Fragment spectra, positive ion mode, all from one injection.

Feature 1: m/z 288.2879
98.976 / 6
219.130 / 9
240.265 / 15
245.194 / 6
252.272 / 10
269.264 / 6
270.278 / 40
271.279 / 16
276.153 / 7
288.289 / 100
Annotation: Tentative composition C17H38NO2+. Retention time: 6.6 min.

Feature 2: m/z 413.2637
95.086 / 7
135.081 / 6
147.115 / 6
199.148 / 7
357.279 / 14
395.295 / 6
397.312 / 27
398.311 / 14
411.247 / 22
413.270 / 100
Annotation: Small ions: 95.086 C7H11+. Retention time: 6.3 min.

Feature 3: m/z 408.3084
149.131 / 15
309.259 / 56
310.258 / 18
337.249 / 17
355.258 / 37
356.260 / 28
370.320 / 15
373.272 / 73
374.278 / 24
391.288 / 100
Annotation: The ion is C24H42NO4+. Retention time: 6.2 min.

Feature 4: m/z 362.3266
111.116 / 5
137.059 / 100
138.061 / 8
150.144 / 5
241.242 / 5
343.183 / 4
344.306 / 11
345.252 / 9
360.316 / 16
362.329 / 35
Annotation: Tentative composition C20H44NO4+. A better scan would help confirm this. Retention time: 6.9 min.

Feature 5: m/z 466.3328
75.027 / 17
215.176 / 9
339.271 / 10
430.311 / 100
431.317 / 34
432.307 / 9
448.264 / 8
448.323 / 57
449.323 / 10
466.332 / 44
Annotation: [M+H]+ of C27H47NO3S; a weak lead is CSCCNC(=O)CCC(C)C1CCC2C3CCC4CC(O)CCC4(C)C3CC(O)C12C or something close to it. Likely class: Steroids and steroid derivatives. Retention time: 7.0 min.
Structure candidates for C27H47NO3S [M+H]+, most likely first: CSCCNC(=O)CCC(C)C1CCC2C3CCC4CC(O)CCC4(C)C3CC(O)C12C, p=0.41; CSCCNC(=O)CCC(C)C1CCC2C3C(O)CC4CC(O)CCC4(C)C3CCC12C, p=0.21; something else, p=0.38
Fragment ions: 75.027 C3H7S+; 339.271 C21H39OS+; 430.311 C27H44NOS+ loss of 2 H2O; 448.323 C27H46NO2S+ loss of H2O; 466.332 precursor

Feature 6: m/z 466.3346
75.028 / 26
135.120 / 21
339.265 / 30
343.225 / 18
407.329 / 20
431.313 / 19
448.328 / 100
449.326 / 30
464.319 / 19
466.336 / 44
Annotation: Tentative composition C27H48NO3S+. A better scan would help confirm this. Retention time: 6.2 min.

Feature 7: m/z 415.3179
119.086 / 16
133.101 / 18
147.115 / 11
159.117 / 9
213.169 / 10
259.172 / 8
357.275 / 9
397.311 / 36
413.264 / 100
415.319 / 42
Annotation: Tentative composition C27H43O3+. Retention time: 6.3 min.

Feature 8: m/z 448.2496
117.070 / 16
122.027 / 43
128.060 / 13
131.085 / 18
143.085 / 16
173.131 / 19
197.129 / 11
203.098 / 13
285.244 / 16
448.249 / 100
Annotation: Small ions: 143.085 C11H11+, 117.070 C9H9+. Retention time: 6.6 min.

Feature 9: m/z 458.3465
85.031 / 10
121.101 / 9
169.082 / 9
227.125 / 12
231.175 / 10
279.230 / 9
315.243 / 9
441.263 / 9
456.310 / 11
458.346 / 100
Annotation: The ion is C25H48NO6+. A better scan would help confirm this. Retention time: 6.3 min.

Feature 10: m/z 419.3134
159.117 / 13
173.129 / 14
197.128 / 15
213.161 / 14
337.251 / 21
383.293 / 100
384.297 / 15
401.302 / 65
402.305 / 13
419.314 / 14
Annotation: Likely formula C26H42O4 ([M+H]+, ion C26H43O4+). Likely class: Steroids and steroid derivatives. Retention time: 6.5 min.
Fragment ions: 159.117 C12H15+; 213.161 C16H21+; 337.251 C24H33O+ loss of C2H10O3; 383.293 C26H39O2+ loss of 2 H2O; 401.302 C26H41O3+ loss of H2O; 419.314 precursor

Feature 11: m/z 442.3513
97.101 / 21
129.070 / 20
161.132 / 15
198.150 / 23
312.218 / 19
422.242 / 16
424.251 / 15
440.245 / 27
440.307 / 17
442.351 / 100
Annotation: Tentative composition C25H48NO5+. A better scan would help confirm this. Retention time: 6.1 min.

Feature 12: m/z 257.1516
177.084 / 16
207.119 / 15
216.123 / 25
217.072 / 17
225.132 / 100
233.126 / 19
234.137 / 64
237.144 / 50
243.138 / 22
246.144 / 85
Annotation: Precursor loses HF to 237.144. Retention time: 6.7 min.

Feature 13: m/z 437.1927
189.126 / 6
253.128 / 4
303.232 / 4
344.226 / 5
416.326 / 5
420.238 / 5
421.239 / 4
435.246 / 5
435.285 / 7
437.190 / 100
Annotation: Tentative composition C24H30NaO6+. A better scan would help confirm this. Retention time: 6.4 min.

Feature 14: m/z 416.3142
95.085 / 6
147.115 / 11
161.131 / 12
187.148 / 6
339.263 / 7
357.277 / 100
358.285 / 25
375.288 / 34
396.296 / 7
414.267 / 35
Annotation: Tentative composition C26H42NO3+. Retention time: 6.2 min.
Fragment ions: 95.085 C7H11+; 147.115 C11H15+; 161.131 C12H17+; 187.148 C14H19+; 357.277 C24H37O2+ loss of C2H5NO; 375.288 C24H39O3+ loss of C2H3N

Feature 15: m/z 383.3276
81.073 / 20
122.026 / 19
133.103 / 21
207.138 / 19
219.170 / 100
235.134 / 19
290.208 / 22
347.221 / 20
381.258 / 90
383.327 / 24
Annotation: Tentative composition C27H43O+. A better scan would help confirm this. Much of the strong signal is not assigned to this ion. Retention time: 6.3 min.

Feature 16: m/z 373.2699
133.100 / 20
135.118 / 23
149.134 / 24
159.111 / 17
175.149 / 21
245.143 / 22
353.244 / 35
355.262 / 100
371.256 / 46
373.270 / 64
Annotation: Tentative composition C24H37O3+. A better scan would help confirm this. Retention time: 6.0 min.

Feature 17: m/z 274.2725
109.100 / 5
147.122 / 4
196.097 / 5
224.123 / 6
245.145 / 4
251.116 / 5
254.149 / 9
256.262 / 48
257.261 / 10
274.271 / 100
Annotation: Tentative composition C16H36NO2+. Retention time: 6.2 min.
Fragment ions: 109.100 C8H13+; 256.262 C16H34NO+ loss of H2O; 274.271 precursor

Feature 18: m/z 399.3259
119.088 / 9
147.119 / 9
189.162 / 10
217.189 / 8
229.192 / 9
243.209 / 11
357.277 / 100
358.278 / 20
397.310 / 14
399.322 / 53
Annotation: Tentative composition C27H43O2+. Retention time: 6.6 min.
Structure candidates for C27H42O2 [M+H]+, most likely first: CC(CCC(=O)C1CC1)C1CCC2C3CC=C4CC(O)CCC4(C)C3CCC12C, p=0.14; CC(CCCC(C=O)C=O)C1CCC2C3CCC4=CCCCC4(C)C3CCC12C, p=0.05; CC(C)=CC(=O)CC(C)C1CCC2C3CC=C4CC(O)CCC4(C)C3CCC12C, p=0.05; C=CCC1CC2CC=CCC2(C)C2CCC3(C)C(C(C)CCC(=O)O)CCC3C12, p=0.03; something else, p=0.73
Fragment ions: 189.162 C14H21+; 229.192 C17H25+; 243.209 C18H27+; 357.277 C24H37O2+ loss of C3H6; 399.322 precursor

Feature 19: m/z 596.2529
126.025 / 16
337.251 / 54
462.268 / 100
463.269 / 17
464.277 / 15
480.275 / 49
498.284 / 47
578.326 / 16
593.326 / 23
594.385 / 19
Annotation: Tentative composition C26H46NO10S2+. Likely class: Steroids and steroid derivatives. Retention time: 7.0 min.
Structure candidates for C26H45NO10S2 [M+H]+, most likely first: 3-Sulfocholyltaurine, CC(CCC(=O)NCCS(=O)(=O)O)C1CCC2C3C(O)CC4CC(OS(=O)(=O)O)CCC4(C)C3CC(O)C12C, p=0.14; CC(CCC(=O)NCCS(=O)(=O)O)C1CCC2C3C(OS(=O)(=O)O)CC4CC(O)CCC4(C)C3CC(O)C12C, p=0.08; CC(CCC(=O)NCCS(=O)(=O)O)C1CCC2C3C(OS(=O)(=O)O)C(O)C4CC(O)CCC4(C)C3CCC12C, p=0.05; something else, p=0.73
Fragment ions: 498.284 C26H44NO6S+ loss of H2O4S

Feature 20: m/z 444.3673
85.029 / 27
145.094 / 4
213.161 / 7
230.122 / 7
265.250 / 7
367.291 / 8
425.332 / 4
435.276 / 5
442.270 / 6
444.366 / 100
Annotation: Tentative composition C25H50NO5+. Retention time: 6.5 min.

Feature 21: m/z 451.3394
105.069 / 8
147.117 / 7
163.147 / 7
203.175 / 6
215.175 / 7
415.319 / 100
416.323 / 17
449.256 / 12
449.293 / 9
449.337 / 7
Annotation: Tentative composition C27H47O5+. Likely class: Steroids and steroid derivatives. Retention time: 6.6 min.
Fragment ions: 105.069 C8H9+; 147.117 C11H15+; 163.147 C12H19+; 415.319 C27H43O3+ loss of 2 H2O

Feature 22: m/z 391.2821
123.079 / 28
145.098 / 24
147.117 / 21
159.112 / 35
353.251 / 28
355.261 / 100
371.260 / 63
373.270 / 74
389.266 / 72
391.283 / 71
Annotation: Tentative composition C24H39O4+. Retention time: 6.1 min.

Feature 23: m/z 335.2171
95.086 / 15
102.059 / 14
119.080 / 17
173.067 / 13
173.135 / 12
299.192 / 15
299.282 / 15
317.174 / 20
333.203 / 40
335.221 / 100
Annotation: Tentative composition C20H31O4+. A better scan would help confirm this. Retention time: 6.1 min.

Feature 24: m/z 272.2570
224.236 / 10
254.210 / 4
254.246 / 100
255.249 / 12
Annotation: Tentative composition C16H34NO2+. A better scan would help confirm this. Retention time: 6.0 min.
Fragment ions: 224.236 C15H30N+ loss of CH4O2; 254.246 C16H32NO+ loss of H2O

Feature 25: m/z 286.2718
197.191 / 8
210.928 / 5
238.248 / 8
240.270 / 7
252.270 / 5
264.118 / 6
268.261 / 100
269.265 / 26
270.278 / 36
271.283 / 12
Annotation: Likely formula C17H35NO2 ([M+H]+, ion C17H36NO2+). A better scan would help confirm this. Retention time: 6.5 min.
Fragment ions: 197.191 C13H25O+ loss of C4H11NO; 268.261 C17H34NO+ loss of H2O

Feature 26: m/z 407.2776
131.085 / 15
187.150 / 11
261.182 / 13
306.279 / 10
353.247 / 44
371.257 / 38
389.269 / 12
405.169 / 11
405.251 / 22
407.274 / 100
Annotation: The ion is C24H39O5+. Retention time: 6.5 min.

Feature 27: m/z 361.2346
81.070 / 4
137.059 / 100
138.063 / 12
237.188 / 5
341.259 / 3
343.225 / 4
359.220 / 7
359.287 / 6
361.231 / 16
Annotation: Tentative composition C22H33O4+. Retention time: 7.0 min.
Fragment ions: 81.070 C6H9+; 137.059 C8H9O2+; 343.225 C22H31O3+ loss of H2O

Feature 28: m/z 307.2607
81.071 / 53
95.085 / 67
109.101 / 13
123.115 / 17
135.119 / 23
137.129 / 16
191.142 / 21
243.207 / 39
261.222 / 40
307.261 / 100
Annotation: Probably FA 18:3 ethyl ester, C20H34O2, as [M+H]+. Retention time: 6.8 min.

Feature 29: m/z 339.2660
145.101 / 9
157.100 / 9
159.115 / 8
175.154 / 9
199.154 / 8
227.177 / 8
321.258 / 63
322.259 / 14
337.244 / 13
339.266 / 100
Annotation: Tentative composition C24H35O+. Retention time: 6.7 min.
Fragment ions: 145.101 C11H13+; 157.100 C12H13+; 159.115 C12H15+; 227.177 C17H23+; 321.258 C24H33+ loss of H2O; 339.266 precursor

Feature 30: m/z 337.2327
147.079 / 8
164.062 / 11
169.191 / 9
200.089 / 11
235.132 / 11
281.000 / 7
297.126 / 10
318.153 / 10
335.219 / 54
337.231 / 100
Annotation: Unknown. Retention time: 6.4 min.

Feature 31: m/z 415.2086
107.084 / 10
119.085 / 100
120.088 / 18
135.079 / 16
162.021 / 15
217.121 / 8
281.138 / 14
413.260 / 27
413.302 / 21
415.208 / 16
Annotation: Tentative composition C22H32NaO6+. Retention time: 6.4 min.
Structure candidates for C22H32O6 [M+Na]+, most likely first: CC(=O)OC1(C)C(OC(=O)C2(C)OC2C)CCC2(C)CC(=O)C(=C(C)C)CC21, p=0.36; something else, p=0.64
Fragment ions: 119.085 C9H11+; 281.138 C15H21O5+; 415.208 precursor

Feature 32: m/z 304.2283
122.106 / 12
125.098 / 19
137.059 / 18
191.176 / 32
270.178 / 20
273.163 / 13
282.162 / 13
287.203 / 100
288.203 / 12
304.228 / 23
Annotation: Precursor loses NH3 to 287.203. Retention time: 6.2 min.

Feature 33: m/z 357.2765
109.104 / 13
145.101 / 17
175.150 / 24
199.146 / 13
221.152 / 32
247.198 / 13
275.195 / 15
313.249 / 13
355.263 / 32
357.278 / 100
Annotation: Tentative composition C24H37O2+. Retention time: 6.0 min.

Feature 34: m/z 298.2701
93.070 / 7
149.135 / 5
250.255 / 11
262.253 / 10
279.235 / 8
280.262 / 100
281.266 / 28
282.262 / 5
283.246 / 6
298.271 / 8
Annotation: Tentative composition C18H36NO2+. A better scan would help confirm this. Retention time: 6.3 min.
Fragment ions: 93.070 C7H9+; 262.253 C18H32N+ loss of 2 H2O; 280.262 C18H34NO+ loss of H2O; 298.271 precursor

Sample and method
Organism: Mus musculus
MS platform: maXis
This injection: time: 5 months; health: FVB, NASH driven HCC; method: reverse phase C18, ESI positive, maXis Impact HD; treatment: high-fat diet; antibiotics: none; extract: ethanol-water (9:1); strain: FVB; material: feces
Study: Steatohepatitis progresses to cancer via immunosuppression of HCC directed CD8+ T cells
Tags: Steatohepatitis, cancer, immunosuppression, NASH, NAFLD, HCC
